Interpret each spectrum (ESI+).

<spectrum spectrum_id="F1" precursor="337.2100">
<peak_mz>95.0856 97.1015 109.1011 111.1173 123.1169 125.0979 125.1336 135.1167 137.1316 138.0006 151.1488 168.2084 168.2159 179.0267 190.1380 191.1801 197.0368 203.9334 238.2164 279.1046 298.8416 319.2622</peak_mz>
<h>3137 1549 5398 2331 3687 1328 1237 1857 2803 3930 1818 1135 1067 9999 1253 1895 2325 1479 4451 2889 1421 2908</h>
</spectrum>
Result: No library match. Formula: undetermined. By mass alone: 151.1488 C11H19+, 137.1316 C10H17+, 135.1167 C10H15+, 123.1169 C9H15+, 111.1173 C8H15+, 109.1011 C8H13+, 97.1015 C7H13+, 95.0856 C7H11+. Retention 4707 s.

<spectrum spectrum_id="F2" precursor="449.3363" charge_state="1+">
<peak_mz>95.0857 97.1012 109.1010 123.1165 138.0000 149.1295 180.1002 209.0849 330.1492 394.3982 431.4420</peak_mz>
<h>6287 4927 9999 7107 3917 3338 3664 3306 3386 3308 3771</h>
<label>"C7H11+" "C7H13+" "C8H13+" "C9H15+" "" "" "" "" "" "" ""</label>
</spectrum>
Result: Tentative composition C26H45N2O4+. Retention 4685 s.

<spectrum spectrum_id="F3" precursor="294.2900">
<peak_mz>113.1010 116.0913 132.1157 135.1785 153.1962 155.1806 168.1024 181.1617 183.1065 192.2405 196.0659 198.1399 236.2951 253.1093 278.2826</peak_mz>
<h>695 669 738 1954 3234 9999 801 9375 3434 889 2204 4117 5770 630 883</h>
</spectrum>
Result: The ion is C18H36N3+. This scan alone may not settle the call. Some main peaks are unassigned, so the spectrum may be mixed. Retention 4715 s.

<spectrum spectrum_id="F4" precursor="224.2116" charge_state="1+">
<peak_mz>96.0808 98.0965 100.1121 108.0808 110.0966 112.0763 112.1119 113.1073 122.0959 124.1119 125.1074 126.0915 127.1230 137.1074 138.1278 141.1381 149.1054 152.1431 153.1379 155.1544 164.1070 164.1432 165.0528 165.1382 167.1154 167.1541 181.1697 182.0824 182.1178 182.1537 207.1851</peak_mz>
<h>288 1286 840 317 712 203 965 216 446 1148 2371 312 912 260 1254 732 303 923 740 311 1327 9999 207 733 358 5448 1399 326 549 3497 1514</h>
<label>"" "C6H12N+" "C6H14N+" "" "C7H12N+" "" "C7H14N+" "" "C8H12N+" "C8H14N+" "C7H13N2+" "" "C7H15N2+" "" "C9H16N+" "C8H17N2+" "" "C10H18N+" "C9H17N2+" "" "" "C11H18N+" "" "C10H17N2+" "" "C10H19N2+" "C11H21N2+" "" "" "" "C13H23N2+"</label>
</spectrum>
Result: C13H26N3+; most likely C13H25N3 as [M+H]+. No structure assigned. Retention 4682 s.
Chance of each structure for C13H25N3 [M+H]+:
CC(C)C1N2CC3(C)CN1CC(C)(C2)C3N: 11%
something else: 89%

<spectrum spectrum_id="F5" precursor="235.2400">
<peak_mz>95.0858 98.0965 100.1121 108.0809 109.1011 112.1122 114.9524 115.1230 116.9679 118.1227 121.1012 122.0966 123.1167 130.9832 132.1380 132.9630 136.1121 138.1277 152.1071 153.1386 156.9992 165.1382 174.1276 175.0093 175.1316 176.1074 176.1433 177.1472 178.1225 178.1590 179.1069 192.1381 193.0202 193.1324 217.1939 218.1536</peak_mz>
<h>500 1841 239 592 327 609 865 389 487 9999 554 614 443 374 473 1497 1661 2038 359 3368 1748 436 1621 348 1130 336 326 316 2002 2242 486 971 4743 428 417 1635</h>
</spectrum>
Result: Possibly a dimer of the ion at 118.1227. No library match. Formula: undetermined. By mass alone: 118.1227 C6H16NO+. Retention 4664 s.

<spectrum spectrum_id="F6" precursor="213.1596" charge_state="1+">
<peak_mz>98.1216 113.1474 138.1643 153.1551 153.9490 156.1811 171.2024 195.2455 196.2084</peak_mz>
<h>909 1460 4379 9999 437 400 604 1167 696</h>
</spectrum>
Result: The ion is C11H21N2O2+. This scan alone may not settle the call. Some main peaks are unassigned, so the spectrum may be mixed. Retention 4697 s.

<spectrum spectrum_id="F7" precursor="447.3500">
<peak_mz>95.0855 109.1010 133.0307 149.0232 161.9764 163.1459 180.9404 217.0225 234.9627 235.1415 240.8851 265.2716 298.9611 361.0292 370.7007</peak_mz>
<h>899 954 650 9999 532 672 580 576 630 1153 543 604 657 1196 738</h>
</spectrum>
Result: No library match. Formula: undetermined. By mass alone: 109.1010 C8H13+, 95.0855 C7H11+. Retention 4698 s.

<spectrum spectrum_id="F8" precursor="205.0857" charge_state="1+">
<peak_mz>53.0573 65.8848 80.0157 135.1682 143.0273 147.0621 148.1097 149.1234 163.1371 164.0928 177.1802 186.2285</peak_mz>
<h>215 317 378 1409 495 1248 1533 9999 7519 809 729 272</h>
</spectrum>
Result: Tentative composition C12H13O3+. This scan alone may not settle the call. Some main peaks are unassigned, so the spectrum may be mixed. Retention 4648 s.

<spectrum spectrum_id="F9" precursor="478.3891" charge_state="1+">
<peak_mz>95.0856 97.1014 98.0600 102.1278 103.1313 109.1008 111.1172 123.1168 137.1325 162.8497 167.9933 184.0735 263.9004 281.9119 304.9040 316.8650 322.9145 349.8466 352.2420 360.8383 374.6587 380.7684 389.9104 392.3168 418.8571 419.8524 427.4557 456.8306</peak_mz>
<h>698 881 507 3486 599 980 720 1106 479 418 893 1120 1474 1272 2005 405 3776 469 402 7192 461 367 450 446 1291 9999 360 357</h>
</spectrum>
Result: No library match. Formula: undetermined. By mass alone: 123.1168 C9H15+, 111.1172 C8H15+, 109.1008 C8H13+, 102.1278 C6H16N+, 97.1014 C7H13+, 95.0856 C7H11+. Retention 4688 s.

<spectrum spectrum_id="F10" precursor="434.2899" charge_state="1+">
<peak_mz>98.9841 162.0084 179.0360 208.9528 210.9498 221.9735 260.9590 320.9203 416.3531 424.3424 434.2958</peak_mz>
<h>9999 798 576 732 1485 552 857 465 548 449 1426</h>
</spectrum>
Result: Tentative composition C25H40NO5+. This scan alone may not settle the call. Some main peaks are unassigned, so the spectrum may be mixed. Retention 4703 s.

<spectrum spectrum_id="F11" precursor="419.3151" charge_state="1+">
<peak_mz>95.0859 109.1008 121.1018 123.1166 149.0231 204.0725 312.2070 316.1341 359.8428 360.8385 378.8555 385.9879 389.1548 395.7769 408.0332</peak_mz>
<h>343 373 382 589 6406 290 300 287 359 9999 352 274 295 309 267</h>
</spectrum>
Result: C26H43O4+; most likely C26H42O4 as [M+H]+. No structure assigned. Retention 4679 s.

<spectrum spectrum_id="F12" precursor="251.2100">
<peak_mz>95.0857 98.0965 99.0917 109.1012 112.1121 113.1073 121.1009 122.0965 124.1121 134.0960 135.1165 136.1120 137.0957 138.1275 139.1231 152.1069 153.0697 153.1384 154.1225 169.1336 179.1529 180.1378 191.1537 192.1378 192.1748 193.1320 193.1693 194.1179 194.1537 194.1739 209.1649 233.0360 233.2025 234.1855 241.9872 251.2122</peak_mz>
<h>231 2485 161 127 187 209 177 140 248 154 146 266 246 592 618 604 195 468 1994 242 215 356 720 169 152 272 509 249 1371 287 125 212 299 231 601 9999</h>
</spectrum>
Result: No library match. Tentative formulas, best first: C15H27N2O+ 0.86. The first would be C15H26N2O as [M+H]+. Assuming C15H27N2O+: fragments: 234.1855 C15H24NO+, 233.2025 C15H25N2+, 209.1649 C12H21N2O+, 194.1537 C12H20NO+, 193.1693 C12H21N2+, 192.1748 C13H22N+, 192.1378 C12H18NO+, 191.1537 C12H19N2+, 180.1378 C11H18NO+, 169.1336 C9H17N2O+, 154.1225 C9H16NO+, 153.1384 C9H17N2+, 152.1069 C9H14NO+, 139.1231 C8H15N2+, 138.1275 C9H16N+, 137.0957 C9H13O+, 136.1120 C9H14N+, 135.1165 C10H15+, 134.0960 C9H12N+, 124.1121 C8H14N+, 122.0965 C8H12N+, 121.1009 C9H13+, 113.1073 C6H13N2+, 112.1121 C7H14N+, 109.1012 C8H13+, 99.0917 C5H11N2+, 98.0965 C6H12N+, 95.0857 C7H11+. Retention 4705 s.

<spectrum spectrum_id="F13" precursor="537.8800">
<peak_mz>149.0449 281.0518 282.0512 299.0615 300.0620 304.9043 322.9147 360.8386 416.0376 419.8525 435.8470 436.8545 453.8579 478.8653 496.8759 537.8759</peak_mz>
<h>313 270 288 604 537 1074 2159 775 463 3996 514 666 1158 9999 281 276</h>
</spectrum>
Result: Likely inorganic or metal-containing ion. Retention 4700 s.

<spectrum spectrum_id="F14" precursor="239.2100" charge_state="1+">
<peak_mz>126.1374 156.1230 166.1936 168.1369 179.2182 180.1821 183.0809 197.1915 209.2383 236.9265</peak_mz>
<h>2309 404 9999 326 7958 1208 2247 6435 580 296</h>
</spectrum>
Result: The ion is C14H27N2O+. This scan alone may not settle the call. Some main peaks are unassigned, so the spectrum may be mixed. Retention 4696 s.

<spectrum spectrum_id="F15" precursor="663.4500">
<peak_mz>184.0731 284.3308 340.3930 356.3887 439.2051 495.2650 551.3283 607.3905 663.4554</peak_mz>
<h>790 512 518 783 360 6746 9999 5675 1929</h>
<label>"" "" "" "" "" "C30H40O4P+" "C34H48O4P+" "C38H56O4P+" "C42H64O4P+ (precursor)"</label>
</spectrum>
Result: Likely Tris(2,4-di-tert-butylphenyl)phosphate, CC(C)(C)c1ccc(OP(=O)(Oc2ccc(C(C)(C)C)cc2C(C)(C)C)Oc2ccc(C(C)(C)C)cc2C(C)(C)C)c(C(C)(C)C)c1 (C42H63O4P, [M+H]+). Class: Organic phosphoric acids and derivatives. Retention 4660 s.
Chance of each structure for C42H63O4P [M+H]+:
Tris(2,4-di-tert-butylphenyl)phosphate, CC(C)(C)c1ccc(OP(=O)(Oc2ccc(C(C)(C)C)cc2C(C)(C)C)Oc2ccc(C(C)(C)C)cc2C(C)(C)C)c(C(C)(C)C)c1: 78%
tris(3,5-ditert-butylphenyl) phosphate, CC(C)(C)c1cc(OP(=O)(Oc2cc(C(C)(C)C)cc(C(C)(C)C)c2)Oc2cc(C(C)(C)C)cc(C(C)(C)C)c2)cc(C(C)(C)C)c1: 4%
something else: 18%

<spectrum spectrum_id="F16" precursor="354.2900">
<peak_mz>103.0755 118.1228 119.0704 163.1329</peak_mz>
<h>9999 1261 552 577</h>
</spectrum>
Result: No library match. Formula: undetermined. By mass alone: 119.0704 C5H11O3+, 118.1228 C6H16NO+, 103.0755 C5H11O2+. Retention 4701 s.

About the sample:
Source: Homo sapiens
Instrument: LTQ Orbitrap Velos
Method: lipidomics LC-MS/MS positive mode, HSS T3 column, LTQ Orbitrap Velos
Material: primary human airway epithelial cells
Time: 12 h
Treatment: icMERS-CoV infection
Dataset: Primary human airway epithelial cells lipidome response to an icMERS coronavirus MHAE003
